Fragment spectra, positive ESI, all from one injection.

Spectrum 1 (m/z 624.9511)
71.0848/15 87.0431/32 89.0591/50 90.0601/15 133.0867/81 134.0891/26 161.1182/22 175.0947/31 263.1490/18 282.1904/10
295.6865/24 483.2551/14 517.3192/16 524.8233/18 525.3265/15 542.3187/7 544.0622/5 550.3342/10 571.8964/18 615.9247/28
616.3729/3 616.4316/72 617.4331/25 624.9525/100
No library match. No formula scored well. By mass alone: 133.0867 C6H13O3+, 89.0591 C4H9O2+, 87.0431 C4H7O2+, 71.0848 C5H11+. Often a marker: 133.0867 (polyethylene glycol unit), 89.0591 (polyethylene glycol unit); isomers are possible. It comes off at 197 s.

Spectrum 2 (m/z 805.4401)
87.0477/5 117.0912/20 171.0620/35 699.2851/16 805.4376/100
Ion formula probably C41H66NaO14+. (p = 0.84). It comes off at 154 s.
Peaks: 117.0912 = C6H13O2+ | 171.0620 = C6H12NaO4+ | 805.4376 = C41H66NaO14+ (precursor)

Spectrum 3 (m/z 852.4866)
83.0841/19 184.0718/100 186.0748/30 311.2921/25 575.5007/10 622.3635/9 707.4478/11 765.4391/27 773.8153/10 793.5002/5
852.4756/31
Ion formula probably C46H72NNaO10P+. (p = 0.63). It comes off at 332 s.
Peaks: 184.0718 = C10H11NNaO+ | 311.2921 = C20H39O2+ | 852.4756 = C46H72NNaO10P+ (precursor)

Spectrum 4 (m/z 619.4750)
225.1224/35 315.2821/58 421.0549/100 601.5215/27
Ion formula probably C36H68KO5+. This ion alone may not settle the call. It comes off at 416 s.

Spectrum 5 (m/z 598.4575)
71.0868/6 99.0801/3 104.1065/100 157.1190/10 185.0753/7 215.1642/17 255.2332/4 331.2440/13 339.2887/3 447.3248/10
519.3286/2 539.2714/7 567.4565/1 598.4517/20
Ion formula probably C30H64NO10+. The call may need more than this one scan. (p = 0.67). It comes off at 216 s.
Peaks: 215.1642 = C12H23O3+ | 598.4517 = C30H64NO10+ (precursor)

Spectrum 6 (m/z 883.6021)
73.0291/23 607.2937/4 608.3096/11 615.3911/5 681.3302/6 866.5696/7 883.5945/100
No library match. No formula scored well. Mass differences fit NH3 to 866.5696. By mass alone: 73.0291 C3H5O2+. It comes off at 200 s.

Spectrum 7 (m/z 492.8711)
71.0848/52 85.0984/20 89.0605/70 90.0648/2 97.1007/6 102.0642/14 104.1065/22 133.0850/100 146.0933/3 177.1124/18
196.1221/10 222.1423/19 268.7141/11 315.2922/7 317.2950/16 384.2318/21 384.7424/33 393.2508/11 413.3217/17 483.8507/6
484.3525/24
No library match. No formula scored well. By mass alone: 104.1065 C5H14NO+, 97.1007 C7H13+, 89.0605 C4H9O2+, 71.0848 C5H11+. Often a marker: 104.1065 (choline), 89.0605 (polyethylene glycol unit); isomers are possible. It comes off at 196 s.

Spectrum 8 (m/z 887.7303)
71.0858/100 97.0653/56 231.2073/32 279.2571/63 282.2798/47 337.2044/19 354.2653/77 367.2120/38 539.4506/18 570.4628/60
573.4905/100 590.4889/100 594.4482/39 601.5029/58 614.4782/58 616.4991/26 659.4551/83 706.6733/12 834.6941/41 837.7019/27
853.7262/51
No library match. No formula scored well. By mass alone: 97.0653 C6H9O+, 71.0858 C5H11+. It comes off at 434 s.

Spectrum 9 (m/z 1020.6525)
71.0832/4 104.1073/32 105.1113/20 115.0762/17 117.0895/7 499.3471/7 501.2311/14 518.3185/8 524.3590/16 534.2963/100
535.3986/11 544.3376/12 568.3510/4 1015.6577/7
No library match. No formula scored well. By mass alone: 115.0762 C6H11O2+, 104.1073 C5H14NO+. Often a marker: 104.1073 (choline); isomers are possible. It comes off at 219 s.

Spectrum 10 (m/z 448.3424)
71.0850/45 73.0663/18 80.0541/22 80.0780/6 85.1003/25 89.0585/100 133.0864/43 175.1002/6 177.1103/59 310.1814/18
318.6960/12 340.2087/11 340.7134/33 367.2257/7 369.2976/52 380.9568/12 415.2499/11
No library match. No formula scored well. By mass alone: 133.0864 C6H13O3+, 89.0585 C4H9O2+, 85.1003 C6H13+, 71.0850 C5H11+. Often a marker: 133.0864 (polyethylene glycol unit), 89.0585 (polyethylene glycol unit); isomers are possible. It comes off at 201 s.

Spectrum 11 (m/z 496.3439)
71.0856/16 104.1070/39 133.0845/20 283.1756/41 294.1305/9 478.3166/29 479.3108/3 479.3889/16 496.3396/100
Ion formula probably C24H51NO7P+. It comes off at 246 s.

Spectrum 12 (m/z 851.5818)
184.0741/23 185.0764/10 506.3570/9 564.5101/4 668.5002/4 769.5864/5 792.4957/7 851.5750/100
C43H84N2O12P+; most likely C43H80NO12P as [M+NH4]+. No structure assigned. (p = 0.74). It comes off at 401 s.
Peaks: 184.0741 = C5H15NO4P+ | 506.3570 = C26H53NO6P+ | 564.5101 = C32H71NO4P+ | 668.5002 = C38H71NO6P+ | 851.5750 = C43H84N2O12P+ (precursor)
Ranked candidates for C43H80NO12P [M+NH4]+: CCCCCCCCCCCCCCC(=O)OCC(COP(=O)([O-])OCC[N+](C)(C)C)OC(=O)CCCC=CCC1C(O)CC(O)OC1C=CC(O)CCCCC 0.12 | CCCCCCCCCCCCCCC(=O)OC(COC(=O)CCCC=CCC1C(O)CC(O)OC1C=CC(O)CCCCC)COP(=O)([O-])OCC[N+](C)(C)C 0.04 | CCCCCCCCCCCCCCC(=O)OC(COC(=O)CCCCC(=O)CC1C(O)CC(O)C1C=CC(O)CCCCC)COP(=O)([O-])OCC[N+](C)(C)C 0.03 | none of these 0.81

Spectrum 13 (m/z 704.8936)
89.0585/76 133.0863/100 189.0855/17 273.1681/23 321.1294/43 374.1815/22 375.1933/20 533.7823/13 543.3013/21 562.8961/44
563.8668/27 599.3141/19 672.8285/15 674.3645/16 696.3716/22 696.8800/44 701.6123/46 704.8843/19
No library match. No formula scored well. Mass differences fit C2H8NO4P to 563.8668. By mass alone: 133.0863 C6H13O3+. Often a marker: 133.0863 (polyethylene glycol unit); isomers are possible. It comes off at 51 s.

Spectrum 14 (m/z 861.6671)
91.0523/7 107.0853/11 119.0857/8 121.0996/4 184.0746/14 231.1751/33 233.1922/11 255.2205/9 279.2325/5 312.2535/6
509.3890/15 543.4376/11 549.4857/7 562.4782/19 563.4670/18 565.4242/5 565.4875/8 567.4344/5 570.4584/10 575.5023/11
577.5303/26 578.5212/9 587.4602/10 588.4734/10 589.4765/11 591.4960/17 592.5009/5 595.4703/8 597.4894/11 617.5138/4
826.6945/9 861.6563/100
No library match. No formula scored well. By mass alone: 119.0857 C9H11+, 107.0853 C8H11+. It comes off at 441 s.

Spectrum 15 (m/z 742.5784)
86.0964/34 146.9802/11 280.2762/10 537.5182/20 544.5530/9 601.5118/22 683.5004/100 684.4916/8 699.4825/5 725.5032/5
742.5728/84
Ion formula probably C40H82NNaO7P+. Likely class: Glycerophospholipids. (p = 0.64). It comes off at 401 s.
Peaks: 86.0964 = C5H12N+ | 683.5004 = C37H73NaO7P+ (C3H9N lost) | 684.4916 = C36H72NNaO7P+ (C4H10 lost) | 742.5728 = C40H82NNaO7P+ (precursor)

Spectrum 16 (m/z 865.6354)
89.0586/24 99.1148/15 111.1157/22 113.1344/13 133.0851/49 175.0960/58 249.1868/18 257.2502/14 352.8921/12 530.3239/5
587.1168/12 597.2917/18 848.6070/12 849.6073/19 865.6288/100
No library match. No formula scored well. By mass alone: 111.1157 C8H15+, 89.0586 C4H9O2+. Often a marker: 89.0586 (polyethylene glycol unit); isomers are possible. It comes off at 191 s.

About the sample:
MS platform: 6560 Q-TOF LC/MS
Study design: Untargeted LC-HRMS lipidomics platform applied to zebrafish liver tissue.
Run type: pooled QC
Title: Lipidomics of zebrafish liver tissues
Keywords: lipidomics
